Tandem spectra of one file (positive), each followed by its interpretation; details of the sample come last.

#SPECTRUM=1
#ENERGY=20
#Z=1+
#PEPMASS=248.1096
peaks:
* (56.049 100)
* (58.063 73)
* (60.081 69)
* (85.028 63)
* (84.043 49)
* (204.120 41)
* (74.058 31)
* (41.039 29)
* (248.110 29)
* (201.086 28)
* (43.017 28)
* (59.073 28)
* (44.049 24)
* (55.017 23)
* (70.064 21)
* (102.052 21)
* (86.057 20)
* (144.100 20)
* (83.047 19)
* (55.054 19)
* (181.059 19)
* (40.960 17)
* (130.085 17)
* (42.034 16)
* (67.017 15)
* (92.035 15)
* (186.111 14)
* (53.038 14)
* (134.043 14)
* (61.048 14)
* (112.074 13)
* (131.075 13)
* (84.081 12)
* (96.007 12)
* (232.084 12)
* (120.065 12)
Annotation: [M+H]+ of C10H17NO6; a weak lead is Malonylcarnitine, C[N+](C)(C)CC(CC(=O)[O-])OC(=O)CC(=O)O or something close to it. A better scan would help confirm this. (p = 0.62). Elutes at 88 s.
Possible structures for C10H17NO6 [M+H]+ (probability): Malonylcarnitine, C[N+](C)(C)CC(CC(=O)[O-])OC(=O)CC(=O)O (0.31); other (0.69)

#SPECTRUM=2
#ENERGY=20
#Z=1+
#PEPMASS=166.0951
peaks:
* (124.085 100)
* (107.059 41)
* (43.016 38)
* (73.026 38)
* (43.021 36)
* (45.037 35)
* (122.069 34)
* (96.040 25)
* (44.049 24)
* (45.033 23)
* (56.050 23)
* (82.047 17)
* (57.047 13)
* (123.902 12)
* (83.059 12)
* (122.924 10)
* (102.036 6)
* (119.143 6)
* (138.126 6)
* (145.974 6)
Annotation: Tentative composition C8H12N3O+. A better scan would help confirm this. (p = 0.84). Elutes at 91 s.

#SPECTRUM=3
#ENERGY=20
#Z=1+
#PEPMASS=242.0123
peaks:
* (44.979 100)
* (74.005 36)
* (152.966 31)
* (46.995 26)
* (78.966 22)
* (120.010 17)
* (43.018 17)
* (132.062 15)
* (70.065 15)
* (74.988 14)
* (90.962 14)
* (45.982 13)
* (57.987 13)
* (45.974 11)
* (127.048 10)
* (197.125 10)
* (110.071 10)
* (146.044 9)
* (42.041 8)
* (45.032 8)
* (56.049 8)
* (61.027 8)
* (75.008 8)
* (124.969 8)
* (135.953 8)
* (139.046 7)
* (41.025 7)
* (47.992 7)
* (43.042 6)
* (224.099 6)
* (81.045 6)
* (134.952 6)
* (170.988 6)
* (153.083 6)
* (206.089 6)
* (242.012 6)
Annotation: Likely formula C6H11NO5S2 ([M+H]+, ion C6H12NO5S2+). A better scan would help confirm this. (p = 0.84). Elutes at 89 s.
Possible structures for C6H11NO5S2 [M+H]+ (probability): 3-Mercaptolactate-cysteine disulfide, NC(CSSCC(O)C(=O)O)C(=O)O (0.27); other (0.73)

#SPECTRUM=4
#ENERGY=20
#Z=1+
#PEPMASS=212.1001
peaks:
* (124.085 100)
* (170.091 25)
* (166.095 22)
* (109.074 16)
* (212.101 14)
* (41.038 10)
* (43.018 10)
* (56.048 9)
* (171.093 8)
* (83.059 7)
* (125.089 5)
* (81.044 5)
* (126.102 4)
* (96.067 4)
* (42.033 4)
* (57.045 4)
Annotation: Tentatively N-Acetyl-1-methyl-histidine, CC(=O)NC(Cc1cn(C)cn1)C(=O)O (C9H13N3O3, [M+H]+). (p = 0.51). Elutes at 90 s.
Possible structures for C9H13N3O3 [M+H]+ (probability): N-Acetyl-1-methyl-histidine, CC(=O)NC(Cc1cn(C)cn1)C(=O)O (0.51); N-Acetyl-3-methylhistidine, CC(=O)NC(Cc1cncn1C)C(=O)O (0.05); other (0.44)

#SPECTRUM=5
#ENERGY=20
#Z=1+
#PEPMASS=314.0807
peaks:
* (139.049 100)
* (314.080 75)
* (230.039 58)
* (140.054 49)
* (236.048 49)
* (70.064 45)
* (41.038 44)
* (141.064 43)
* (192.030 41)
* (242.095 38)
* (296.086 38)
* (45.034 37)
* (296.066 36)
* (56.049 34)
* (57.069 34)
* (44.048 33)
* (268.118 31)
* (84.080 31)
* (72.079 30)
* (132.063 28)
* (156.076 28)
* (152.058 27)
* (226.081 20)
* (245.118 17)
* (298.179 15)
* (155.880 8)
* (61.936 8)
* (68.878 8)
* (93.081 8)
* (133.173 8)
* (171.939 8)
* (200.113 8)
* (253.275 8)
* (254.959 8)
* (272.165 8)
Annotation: Tentative composition C11H17NNaO8+. This ion alone may not settle the call. (p = 0.72). Elutes at 90 s.

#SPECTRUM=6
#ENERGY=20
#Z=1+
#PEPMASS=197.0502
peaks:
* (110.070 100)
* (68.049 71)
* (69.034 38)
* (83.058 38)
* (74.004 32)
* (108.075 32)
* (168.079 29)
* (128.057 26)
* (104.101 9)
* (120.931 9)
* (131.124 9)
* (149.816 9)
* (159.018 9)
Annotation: Candidate ion formulas, none certain: C7H9N4OS+ (score 0.10, explains 54%). Elutes at 90 s.

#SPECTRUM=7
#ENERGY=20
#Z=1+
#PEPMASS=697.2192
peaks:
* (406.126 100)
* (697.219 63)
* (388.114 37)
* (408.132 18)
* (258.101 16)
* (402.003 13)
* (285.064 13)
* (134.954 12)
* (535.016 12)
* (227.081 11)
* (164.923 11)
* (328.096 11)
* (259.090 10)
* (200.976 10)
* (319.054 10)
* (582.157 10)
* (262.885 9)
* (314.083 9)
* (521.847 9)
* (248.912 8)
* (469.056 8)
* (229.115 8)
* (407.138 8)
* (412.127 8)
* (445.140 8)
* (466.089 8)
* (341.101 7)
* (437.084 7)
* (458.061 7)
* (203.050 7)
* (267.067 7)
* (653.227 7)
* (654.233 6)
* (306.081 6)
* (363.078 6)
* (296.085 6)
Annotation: Likely formula C25H42N2O19 ([M+Na]+, ion C25H42N2NaO19+). (p = 0.75). Elutes at 91 s.
Possible structures for C25H42N2O19 [M+Na]+ (probability): CC(=O)NC1C(O)OC(CO)C(OC2OC(CO)C(OC3(C(=O)O)CC(O)C(NC(C)=O)C(C(O)C(O)CO)O3)C(O)C2O)C1O (0.05); CC(=O)NC(C=O)C(O)C(OC1OC(COC2(C(=O)O)CC(O)C(NC(C)=O)C(C(O)C(O)CO)O2)C(O)C(O)C1O)C(O)CO (0.04); 6'-SLN, CC(=O)NC1C(O)OC(CO)C(OC2OC(COC3(C(=O)O)CC(O)C(NC(C)=O)C(C(O)C(O)CO)O3)C(O)C(O)C2O)C1O (0.04); 3'-SLN, CC(=O)NC1C(O)OC(CO)C(OC2OC(CO)C(O)C(OC3(C(=O)O)CC(O)C(NC(C)=O)C(C(O)C(O)CO)O3)C2O)C1O (0.04); CC(=O)NC1C(O)OC(COC2(C(=O)O)CC(O)C(NC(C)=O)C(C(O)C(O)CO)O2)C(OC2OC(CO)C(O)C(O)C2O)C1O (0.04); other (0.79)

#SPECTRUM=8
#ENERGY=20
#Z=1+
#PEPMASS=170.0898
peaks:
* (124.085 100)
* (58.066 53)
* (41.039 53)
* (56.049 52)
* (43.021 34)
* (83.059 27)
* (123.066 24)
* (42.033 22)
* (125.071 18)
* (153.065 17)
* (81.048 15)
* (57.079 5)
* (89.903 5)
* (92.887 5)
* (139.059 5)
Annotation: Composition C7H12N3O2+; not identified further. A better scan would help confirm this. (p = 0.98). Elutes at 90 s.

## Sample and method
Source: Homo sapiens
Acquired on: Bruker TIMS tof MS
Sample metadata: extract: FASP filtrate; material: urine; chromatography: Reversed phase; Bruker Intensity Solo 1.8 C18-2 (2.1 × 100 mm 1.8 μm 90 Å); sample source: Urine; factor: Metabolite peak Area
Dataset: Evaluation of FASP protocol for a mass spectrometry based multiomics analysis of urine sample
